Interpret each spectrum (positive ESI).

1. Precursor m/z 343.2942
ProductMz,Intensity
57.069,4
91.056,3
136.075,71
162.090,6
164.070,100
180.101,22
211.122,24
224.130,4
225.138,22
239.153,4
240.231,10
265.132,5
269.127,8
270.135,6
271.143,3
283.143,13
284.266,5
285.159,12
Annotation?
The ion is C19H39N2O3+. A better scan would help confirm this. Eluted at 12.6 min.

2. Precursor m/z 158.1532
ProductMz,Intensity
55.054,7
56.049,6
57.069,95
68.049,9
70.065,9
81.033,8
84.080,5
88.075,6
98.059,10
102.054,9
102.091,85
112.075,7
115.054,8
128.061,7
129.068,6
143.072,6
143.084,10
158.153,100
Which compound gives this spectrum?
Likely formula C9H19NO ([M+H]+, ion C9H20NO+). Estimated probability 0.75. Eluted at 12.6 min.
Fragment ions: 55.054 C4H7+ (loss of C5H13NO) | 56.049 C3H6N+ (loss of C6H14O) | 57.069 C4H9+ (loss of C5H11NO) | 68.049 C4H6N+ (loss of C5H14O) | 70.065 C4H8N+ (loss of C5H12O) | 84.080 C5H10N+ (loss of C4H10O) | 88.075 C4H10NO+ (loss of C5H10) | 102.091 C5H12NO+ (loss of C4H8) | 158.153 C9H20NO+ (precursor)

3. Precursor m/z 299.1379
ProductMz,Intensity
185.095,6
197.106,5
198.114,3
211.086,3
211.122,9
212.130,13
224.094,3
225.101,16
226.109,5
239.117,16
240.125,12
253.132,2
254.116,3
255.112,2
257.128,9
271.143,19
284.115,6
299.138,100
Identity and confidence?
Likely formula C17H18N2O3 ([M+H]+, ion C17H19N2O3+). Estimated probability 0.80. Eluted at 12.6 min.
Fragment ions: 185.095 C13H13O+ (loss of C4H6N2O2) | 197.106 C13H13N2+ (loss of C4H6O3) | 198.114 C13H14N2+• | 211.086 C13H11N2O+ (loss of C4H8O2) | 211.122 C14H15N2+ (loss of C3H4O3) | 212.130 C14H16N2+• | 224.094 C14H12N2O+• | 225.101 C14H13N2O+ (loss of C3H6O2) | 226.109 C14H14N2O+• | 239.117 C15H15N2O+ (loss of C2H4O2) | 240.125 C15H16N2O+• | 253.132 C16H17N2O+ (loss of CH2O2) | 254.116 C16H16NO2+ (loss of CH3NO) | 299.138 C17H19N2O3+ (precursor)

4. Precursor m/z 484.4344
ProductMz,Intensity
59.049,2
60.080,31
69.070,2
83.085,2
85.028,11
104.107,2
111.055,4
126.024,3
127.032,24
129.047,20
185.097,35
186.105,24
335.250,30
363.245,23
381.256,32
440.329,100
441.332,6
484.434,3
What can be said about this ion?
Best ion formula, uncertain: C29H58NO4+. A better scan would help confirm this. Some main peaks are unassigned, so the spectrum may be mixed. Eluted at 12.6 min.

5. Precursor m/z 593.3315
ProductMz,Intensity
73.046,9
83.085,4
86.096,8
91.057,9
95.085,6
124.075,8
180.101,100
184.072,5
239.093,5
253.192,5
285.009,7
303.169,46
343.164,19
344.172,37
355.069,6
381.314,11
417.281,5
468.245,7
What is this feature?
[M+H]+ of C33H44N4O6; best candidate, uncertain: Urobilinogen, CCC1=C(C)C(Cc2[nH]c(Cc3[nH]c(CC4NC(=O)C(C)=C4CC)c(C)c3CCC(=O)O)c(CCC(=O)O)c2C)NC1=O. Likely class: Tetrapyrroles and derivatives. Estimated probability 0.56. Eluted at 12.6 min.
Fragment ions: 83.085 C6H11+ | 86.096 C5H12N+ | 95.085 C7H11+ | 124.075 C7H10NO+ | 180.101 C10H14NO2+ | 253.192 C19H25+ | 303.169 C17H23N2O3+ | 343.164 C19H23N2O4+ | 344.172 C19H24N2O4+• | 468.245 C26H34N3O5+ (loss of C7H11NO)
Ranked candidates for C33H44N4O6 [M+H]+: 56% Urobilinogen, CCC1=C(C)C(Cc2[nH]c(Cc3[nH]c(CC4NC(=O)C(C)=C4CC)c(C)c3CCC(=O)O)c(CCC(=O)O)c2C)NC1=O | 6% CCC1=C(C)C(Cc2[nH]c(Cc3[nH]c(CC4NC(=O)C(CC)=C4C)c(C)c3CCC(=O)O)c(CCC(=O)O)c2C)NC1=O | 38% other

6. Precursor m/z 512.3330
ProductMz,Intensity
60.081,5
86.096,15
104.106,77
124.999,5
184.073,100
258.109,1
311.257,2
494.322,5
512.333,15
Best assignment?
Tentatively the lipid LPC 16:0;O (C24H50NO8P, [M+H]+). Estimated probability 0.99. Eluted at 12.6 min.
Fragment ions: 60.081 C3H10N+ | 86.096 C5H12N+ | 104.106 C5H14NO+ | 124.999 C2H6O4P+ | 184.073 C5H15NO4P+ | 512.333 C24H51NO8P+ (precursor)

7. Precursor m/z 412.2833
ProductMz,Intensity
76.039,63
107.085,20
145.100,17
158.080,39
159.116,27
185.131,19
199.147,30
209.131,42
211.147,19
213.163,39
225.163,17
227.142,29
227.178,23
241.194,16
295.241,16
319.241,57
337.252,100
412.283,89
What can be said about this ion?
Likely formula C26H41NO5 ([M+H-2H2O]+, ion C26H38NO3+). Likely class: Steroids and steroid derivatives. Estimated probability 0.90. Eluted at 12.6 min.
Fragment ions: 76.039 C2H6NO2+ | 107.085 C8H11+ | 145.100 C11H13+ | 158.080 C7H12NO3+ | 159.116 C12H15+ | 185.131 C14H17+ | 199.147 C15H19+ | 209.131 C16H17+ | 211.147 C16H19+ | 213.163 C16H21+ (loss of C10H17NO3) | 225.163 C17H21+ (loss of C9H17NO3) | 227.142 C16H19O+ (loss of C10H19NO2) | 227.178 C17H23+ (loss of C9H15NO3) | 241.194 C18H25+ (loss of C8H13NO3) | 295.241 C22H31+ (loss of C4H7NO3) | 412.283 C26H38NO3+ (precursor)

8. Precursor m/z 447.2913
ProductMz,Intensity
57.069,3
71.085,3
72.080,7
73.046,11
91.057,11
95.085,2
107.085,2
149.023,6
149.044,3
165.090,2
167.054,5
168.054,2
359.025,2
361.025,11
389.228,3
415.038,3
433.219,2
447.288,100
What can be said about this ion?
Small ions: 165.090 C10H13O2+, 107.085 C8H11+, 95.085 C7H11+, 72.080 C4H10N+, 71.085 C5H11+, 57.069 C4H9+. Eluted at 12.6 min.

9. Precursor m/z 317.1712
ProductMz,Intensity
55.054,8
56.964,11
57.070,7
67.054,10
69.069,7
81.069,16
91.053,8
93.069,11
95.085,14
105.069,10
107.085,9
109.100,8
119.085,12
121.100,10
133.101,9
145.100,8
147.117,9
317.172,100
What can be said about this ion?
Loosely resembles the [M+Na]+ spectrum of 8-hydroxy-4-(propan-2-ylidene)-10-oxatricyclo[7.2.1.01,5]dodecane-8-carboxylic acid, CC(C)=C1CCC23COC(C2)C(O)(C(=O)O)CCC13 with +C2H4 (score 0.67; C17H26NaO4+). Small ions: 145.100 C11H13+, 133.101 C10H13+, 121.100 C9H13+, 119.085 C9H11+, 109.100 C8H13+, 107.085 C8H11+, 105.069 C8H9+, 95.085 C7H11+, 93.069 C7H9+, 91.053 C7H7+, 81.069 C6H9+, 69.069 C5H9+, 67.054 C5H7+, 57.070 C4H9+, 55.054 C4H7+. Often a marker: 91.053 (benzyl or tropylium); isomers are possible. Eluted at 12.6 min.

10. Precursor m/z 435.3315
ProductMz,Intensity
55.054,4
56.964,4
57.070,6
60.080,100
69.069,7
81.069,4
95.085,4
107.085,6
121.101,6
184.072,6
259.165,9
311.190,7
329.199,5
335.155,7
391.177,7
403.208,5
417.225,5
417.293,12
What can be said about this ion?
Candidate ion formulas, none certain: C24H43N4O3+ (score 0.29, explains 56%). Small ions: 121.101 C9H13+, 107.085 C8H11+, 69.069 C5H9+, 60.080 C3H10N+, 57.070 C4H9+. Eluted at 12.6 min.

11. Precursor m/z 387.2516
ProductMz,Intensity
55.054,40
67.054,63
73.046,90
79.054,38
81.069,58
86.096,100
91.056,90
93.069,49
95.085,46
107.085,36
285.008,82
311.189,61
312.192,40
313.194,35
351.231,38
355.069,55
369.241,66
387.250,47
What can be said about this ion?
Small ions: 107.085 C8H11+, 95.085 C7H11+, 93.069 C7H9+, 86.096 C5H12N+, 81.069 C6H9+, 79.054 C6H7+, 67.054 C5H7+, 55.054 C4H7+. Often a marker: 86.096 (leucine or isoleucine immonium); isomers are possible. Eluted at 12.6 min.

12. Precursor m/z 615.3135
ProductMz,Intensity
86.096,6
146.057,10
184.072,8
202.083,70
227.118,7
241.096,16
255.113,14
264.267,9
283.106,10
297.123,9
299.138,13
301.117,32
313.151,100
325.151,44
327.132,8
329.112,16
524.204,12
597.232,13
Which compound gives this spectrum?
Likely formula C33H44N4O6 ([M+Na]+, ion C33H44N4NaO6+). Likely class: Tetrapyrroles and derivatives. Estimated probability 0.76. Eluted at 12.6 min.
Fragment ions: 86.096 C5H12N+ | 146.057 C7H9NNaO+ | 184.072 C10H11NNaO+ | 202.083 C10H13NNaO2+ | 241.096 C14H13N2O2+ | 264.267 C18H34N+ | 283.106 C16H15N2O3+ | 297.123 C20H18NaO+ | 299.138 C20H20NaO+ | 313.151 C16H22N2NaO3+ | 327.132 C18H19N2O4+
Ranked candidates for C33H44N4O6 [M+Na]+: 46% Urobilinogen, CCC1=C(C)C(Cc2[nH]c(Cc3[nH]c(CC4NC(=O)C(C)=C4CC)c(C)c3CCC(=O)O)c(CCC(=O)O)c2C)NC1=O | 4% CCC1=C(C)C(Cc2[nH]c(Cc3[nH]c(CC4NC(=O)C(CC)=C4C)c(C)c3CCC(=O)O)c(CCC(=O)O)c2C)NC1=O | 50% other

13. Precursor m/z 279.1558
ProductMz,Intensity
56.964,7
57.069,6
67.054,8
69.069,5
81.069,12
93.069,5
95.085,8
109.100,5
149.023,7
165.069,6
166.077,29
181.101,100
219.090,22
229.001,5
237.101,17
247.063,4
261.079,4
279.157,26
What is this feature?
Best ion formula, uncertain: C16H23O4+. Estimated probability 0.72. Eluted at 12.6 min.
Fragment ions: 57.069 C4H9+ | 67.054 C5H7+ | 69.069 C5H9+ | 81.069 C6H9+ (loss of C10H14O4) | 93.069 C7H9+ (loss of C9H14O4) | 95.085 C7H11+ (loss of C9H12O4) | 109.100 C8H13+ (loss of C8H10O4) | 149.023 C8H5O3+ (loss of C8H18O) | 165.069 C13H9+ (loss of C3H14O4) | 166.077 C13H10+• | 181.101 C14H13+ (loss of C2H10O4) | 279.157 C16H23O4+ (precursor)

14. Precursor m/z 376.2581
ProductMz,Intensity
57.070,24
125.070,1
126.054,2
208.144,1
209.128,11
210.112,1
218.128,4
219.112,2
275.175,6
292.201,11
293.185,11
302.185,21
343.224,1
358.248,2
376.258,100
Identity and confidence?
Likely CC(C)(C)C(=O)Nc1cc(NC(=O)C(C)(C)C)cc(NC(=O)C(C)(C)C)c1 (C21H33N3O3, [M+H]+). Likely class: Benzene and substituted derivatives. Estimated probability 0.75. Eluted at 12.6 min.
Fragment ions: 57.070 C4H9+ (*C(C)(C)C) | 125.070 C6H9N2O+ | 126.054 C6H8NO2+ | 208.144 C11H18N3O+ (loss of C10H16O2) | 209.128 C11H17N2O2+ (loss of C10H17NO) | 210.112 C11H16NO3+ (loss of C10H18N2) | 218.128 C12H16N3O+ (loss of C9H18O2) | 219.112 C12H15N2O2+ (loss of C9H19NO) | 292.201 C18H28O3+• | 302.185 C19H26O3+• | 376.258 C21H34N3O3+ (precursor)
Ranked candidates for C21H33N3O3 [M+H]+: 75% CC(C)(C)C(=O)Nc1cc(NC(=O)C(C)(C)C)cc(NC(=O)C(C)(C)C)c1 | 25% other

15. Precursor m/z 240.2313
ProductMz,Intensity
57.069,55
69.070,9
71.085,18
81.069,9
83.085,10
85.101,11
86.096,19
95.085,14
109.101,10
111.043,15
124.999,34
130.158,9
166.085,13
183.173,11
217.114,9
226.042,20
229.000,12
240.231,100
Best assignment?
The ion is C15H30NO+. A better scan would help confirm this. Estimated probability 0.95. Eluted at 12.6 min.
Fragment ions: 57.069 C4H9+ (loss of C11H21NO) | 69.070 C5H9+ (loss of C10H21NO) | 71.085 C5H11+ (loss of C10H19NO) | 81.069 C6H9+ (loss of C9H21NO) | 83.085 C6H11+ (loss of C9H19NO) | 85.101 C6H13+ (loss of C9H17NO) | 86.096 C5H12N+ (loss of C10H18O) | 95.085 C7H11+ (loss of C8H19NO) | 109.101 C8H13+ (loss of C7H17NO) | 130.158 C8H20N+ (loss of C7H10O) | 183.173 C12H23O+ (loss of C3H7N) | 240.231 C15H30NO+ (precursor)

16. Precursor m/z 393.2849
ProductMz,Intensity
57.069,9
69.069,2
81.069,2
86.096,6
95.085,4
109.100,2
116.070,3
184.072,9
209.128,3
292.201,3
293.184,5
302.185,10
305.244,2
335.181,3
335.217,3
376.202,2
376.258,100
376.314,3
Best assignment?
Best ion formula, uncertain: C21H37N4O3+. Eluted at 12.6 min.

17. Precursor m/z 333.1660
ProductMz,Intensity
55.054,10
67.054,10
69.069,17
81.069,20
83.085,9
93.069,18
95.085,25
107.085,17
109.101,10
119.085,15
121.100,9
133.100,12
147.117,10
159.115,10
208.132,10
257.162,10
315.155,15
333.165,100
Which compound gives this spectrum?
Best ion formula, uncertain: C17H26NaO5+. Estimated probability 0.57. Eluted at 12.6 min.
Fragment ions: 55.054 C4H7+ | 67.054 C5H7+ | 69.069 C5H9+ | 81.069 C6H9+ | 83.085 C6H11+ | 93.069 C7H9+ | 95.085 C7H11+ | 107.085 C8H11+ | 109.101 C8H13+ | 119.085 C9H11+ | 121.100 C9H13+ | 133.100 C10H13+ | 147.117 C11H15+ (loss of C6H11NaO5) | 159.115 C12H15+ (loss of C5H11NaO5) | 315.155 C17H24NaO4+ (loss of H2O) | 333.165 C17H26NaO5+ (precursor)

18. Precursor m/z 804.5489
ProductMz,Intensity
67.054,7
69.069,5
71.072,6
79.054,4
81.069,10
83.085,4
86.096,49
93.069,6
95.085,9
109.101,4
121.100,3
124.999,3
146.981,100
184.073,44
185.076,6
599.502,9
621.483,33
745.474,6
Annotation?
Likely formula C44H80NO8P ([M+Na]+, ion C44H80NNaO8P+). Likely class: Glycerophospholipids. Estimated probability 0.75. Eluted at 12.6 min.
Fragment ions: 67.054 C5H7+ | 69.069 C5H9+ | 79.054 C6H7+ | 81.069 C6H9+ | 86.096 C5H12N+ | 93.069 C7H9+ | 95.085 C7H11+ | 109.101 C8H13+ | 146.981 C2H5NaO4P+ | 621.483 C41H65O4+ (loss of C3H15NNaO4P) | 745.474 C41H71NaO8P+ (loss of C3H9N)

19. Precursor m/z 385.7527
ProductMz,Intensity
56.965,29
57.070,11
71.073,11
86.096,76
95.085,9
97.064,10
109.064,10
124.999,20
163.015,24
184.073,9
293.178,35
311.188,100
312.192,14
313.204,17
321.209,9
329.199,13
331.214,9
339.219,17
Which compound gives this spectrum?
Small ions: 109.064 C7H9O+, 97.064 C6H9O+, 95.085 C7H11+, 86.096 C5H12N+, 57.070 C4H9+. Eluted at 12.6 min.

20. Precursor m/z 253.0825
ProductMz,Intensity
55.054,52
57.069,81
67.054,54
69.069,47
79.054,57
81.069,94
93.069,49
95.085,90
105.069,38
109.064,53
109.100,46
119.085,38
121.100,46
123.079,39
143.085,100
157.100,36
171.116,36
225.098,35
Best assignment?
Best ion formula, uncertain: C14H14NaO3+. Another ion of the same compound would help confirm this. Estimated probability 0.77. Eluted at 12.6 min.
Fragment ions: 55.054 C4H7+ (loss of C10H7NaO3) | 57.069 C4H9+ (loss of C10H5NaO3) | 67.054 C5H7+ (loss of C9H7NaO3) | 69.069 C5H9+ (loss of C9H5NaO3) | 79.054 C6H7+ (loss of C8H7NaO3) | 81.069 C6H9+ (loss of C8H5NaO3) | 93.069 C7H9+ (loss of C7H5NaO3) | 95.085 C7H11+ (loss of C7H3NaO3) | 105.069 C8H9+ (loss of C6H5NaO3) | 109.064 C7H9O+ (loss of C7H5NaO2) | 119.085 C9H11+ (loss of C5H3NaO3) | 123.079 C8H11O+ (loss of C6H3NaO2) | 143.085 C11H11+ (loss of C3H3NaO3) | 157.100 C12H13+ (loss of C2HNaO3)

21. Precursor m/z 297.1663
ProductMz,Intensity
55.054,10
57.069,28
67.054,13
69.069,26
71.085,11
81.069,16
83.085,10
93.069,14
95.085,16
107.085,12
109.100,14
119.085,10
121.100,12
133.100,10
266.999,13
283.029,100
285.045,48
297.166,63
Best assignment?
Small ions: 133.100 C10H13+, 121.100 C9H13+, 119.085 C9H11+, 109.100 C8H13+, 107.085 C8H11+, 95.085 C7H11+, 93.069 C7H9+, 83.085 C6H11+, 81.069 C6H9+, 71.085 C5H11+, 69.069 C5H9+, 67.054 C5H7+, 57.069 C4H9+, 55.054 C4H7+. Eluted at 12.6 min.

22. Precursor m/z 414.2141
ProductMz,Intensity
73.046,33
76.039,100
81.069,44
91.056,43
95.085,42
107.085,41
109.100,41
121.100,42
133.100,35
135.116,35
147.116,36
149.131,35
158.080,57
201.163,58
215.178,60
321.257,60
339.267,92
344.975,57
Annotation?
Likely formula C21H33N3O3 ([M+K]+, ion C21H33KN3O3+). Another ion of the same compound would help confirm this. Estimated probability 0.80. Eluted at 12.6 min.
Fragment ions: 76.039 C2H6NO2+ | 81.069 C6H9+ | 95.085 C7H11+ | 107.085 C8H11+ | 109.100 C8H13+ | 121.100 C9H13+ | 133.100 C10H13+ | 135.116 C10H15+ | 147.116 C11H15+ | 149.131 C11H17+ | 158.080 C7H12NO3+ | 201.163 C15H21+ | 215.178 C16H23+ (loss of C5H10KN3O3)

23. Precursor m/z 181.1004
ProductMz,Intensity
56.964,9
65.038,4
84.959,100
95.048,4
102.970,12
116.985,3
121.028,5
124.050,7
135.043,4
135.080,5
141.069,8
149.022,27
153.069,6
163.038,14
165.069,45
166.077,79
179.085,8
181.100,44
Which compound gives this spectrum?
Best ion formula, uncertain: C14H13+. Eluted at 12.6 min.

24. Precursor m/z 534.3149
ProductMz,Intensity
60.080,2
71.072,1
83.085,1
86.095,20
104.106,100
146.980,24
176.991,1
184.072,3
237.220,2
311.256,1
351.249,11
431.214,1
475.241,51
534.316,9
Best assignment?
Tentatively the lipid LPC 16:0;O (C24H50NO8P, [M+Na]+). Estimated probability 0.97. Eluted at 12.6 min.
Fragment ions: 86.095 C5H12N+ | 104.106 C5H14NO+ | 146.980 C2H5NaO4P+ | 351.249 C19H36NaO4+ (loss of C5H14NO4P) | 475.241 C21H41NaO8P+ (loss of C3H9N) | 534.316 C24H50NNaO8P+ (precursor)

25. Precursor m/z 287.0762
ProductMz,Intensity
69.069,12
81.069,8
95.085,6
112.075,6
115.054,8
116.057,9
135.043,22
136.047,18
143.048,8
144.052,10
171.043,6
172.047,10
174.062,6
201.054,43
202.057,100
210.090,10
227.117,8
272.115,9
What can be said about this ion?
Small ions: 112.075 C6H10NO+, 95.085 C7H11+, 81.069 C6H9+, 69.069 C5H9+. Eluted at 12.6 min.

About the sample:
Sample origin: Homo sapiens
Mass spectrometer: Orbitrap Fusion Lumos
Sample: extract: cold ethanol protein precipitation; method: C18 HSS T3, positive mode; material: plasma (NIST SRM 1950)
Dataset: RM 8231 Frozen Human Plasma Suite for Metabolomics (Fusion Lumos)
